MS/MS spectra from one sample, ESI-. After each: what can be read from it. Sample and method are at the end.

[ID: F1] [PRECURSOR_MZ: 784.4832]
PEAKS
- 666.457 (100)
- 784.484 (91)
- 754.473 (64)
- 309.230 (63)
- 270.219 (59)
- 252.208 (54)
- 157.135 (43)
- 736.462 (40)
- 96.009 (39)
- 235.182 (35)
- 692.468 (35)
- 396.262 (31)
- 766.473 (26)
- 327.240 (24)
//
Losses from the precursor: H2O to 766.473, CH2O to 754.473. Peaks explained: 754.473 C36H64N7O10-, 309.230 C16H29N4O2-. Tentative composition C37H66N7O11-.

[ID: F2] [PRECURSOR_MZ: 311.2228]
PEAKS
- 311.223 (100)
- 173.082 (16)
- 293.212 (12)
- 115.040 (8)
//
Losses from the precursor: H2O to 293.212. Peaks explained: 293.212 C18H29O3-, 173.082 C8H13O4-. Likely the lipid FA 18:2;O2 (C18H32O4, [M-H]-).

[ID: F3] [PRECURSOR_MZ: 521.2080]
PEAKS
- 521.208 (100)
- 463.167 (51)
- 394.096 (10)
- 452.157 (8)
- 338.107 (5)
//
Ion C32H29N2O5-, likely [M-H]- of C32H30N2O5; structure open. This scan alone may not settle the call.

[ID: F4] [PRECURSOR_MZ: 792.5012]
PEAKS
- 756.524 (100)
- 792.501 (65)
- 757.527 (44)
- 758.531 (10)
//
Losses from the precursor: HCl to 756.524. [M+Cl]- of C37H71N7O9; a weak lead is Aspercryptin A1, CCCCCCCCCCC(CO)NC(=O)C(CC(N)=O)NC(=O)C(CCCCCC)NC(=O)C(NC(=O)C(NC(=O)C(N)CO)C(C)O)C(C)CC or something close to it. Another ion of the same compound would help confirm this.

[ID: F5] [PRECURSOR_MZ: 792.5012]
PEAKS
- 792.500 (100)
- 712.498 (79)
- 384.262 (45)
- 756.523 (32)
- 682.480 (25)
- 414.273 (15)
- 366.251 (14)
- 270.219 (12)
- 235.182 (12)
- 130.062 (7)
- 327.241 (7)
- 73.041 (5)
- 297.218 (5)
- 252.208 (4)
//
[M+Cl]- of C37H71N7O9; a weak lead is Aspercryptin A1, CCCCCCCCCCC(CO)NC(=O)C(CC(N)=O)NC(=O)C(CCCCCC)NC(=O)C(NC(=O)C(NC(=O)C(N)CO)C(C)O)C(C)CC or something close to it. Another ion of the same compound would help confirm this.

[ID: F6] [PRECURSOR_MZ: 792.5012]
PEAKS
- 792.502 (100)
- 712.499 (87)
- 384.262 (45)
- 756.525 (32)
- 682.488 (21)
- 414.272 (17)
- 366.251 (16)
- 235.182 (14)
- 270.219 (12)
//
Losses from the precursor: HCl to 756.525. [M+Cl]- of C37H71N7O9; a weak lead is Aspercryptin A1, CCCCCCCCCCC(CO)NC(=O)C(CC(N)=O)NC(=O)C(CCCCCC)NC(=O)C(NC(=O)C(NC(=O)C(N)CO)C(C)O)C(C)CC or something close to it. Another ion of the same compound would help confirm this.

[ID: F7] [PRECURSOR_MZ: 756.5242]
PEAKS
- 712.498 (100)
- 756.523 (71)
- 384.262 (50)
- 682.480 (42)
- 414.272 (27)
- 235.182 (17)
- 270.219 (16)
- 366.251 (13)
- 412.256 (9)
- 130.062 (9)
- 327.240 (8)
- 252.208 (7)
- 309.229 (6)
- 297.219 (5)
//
Main product ions: 712.498 C35H66N7O8-, 270.219 C14H28N3O2-, 235.182 C14H23N2O-. [M-H]- of C37H71N7O9; probably Aspercryptin A1, CCCCCCCCCCC(CO)NC(=O)C(CC(N)=O)NC(=O)C(CCCCCC)NC(=O)C(NC(=O)C(NC(=O)C(N)CO)C(C)O)C(C)CC or a near isomer.
Chance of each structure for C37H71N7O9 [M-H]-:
- Aspercryptin A1, CCCCCCCCCCC(CO)NC(=O)C(CC(N)=O)NC(=O)C(CCCCCC)NC(=O)C(NC(=O)C(NC(=O)C(N)CO)C(C)O)C(C)CC, p=0.74
- something else, p=0.26

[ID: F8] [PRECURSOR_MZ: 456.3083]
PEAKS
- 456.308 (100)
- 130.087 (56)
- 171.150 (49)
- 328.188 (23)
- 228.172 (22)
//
Ion C23H42N3O6-, likely [M-H]- of C23H43N3O6; structure open. This scan alone may not settle the call.
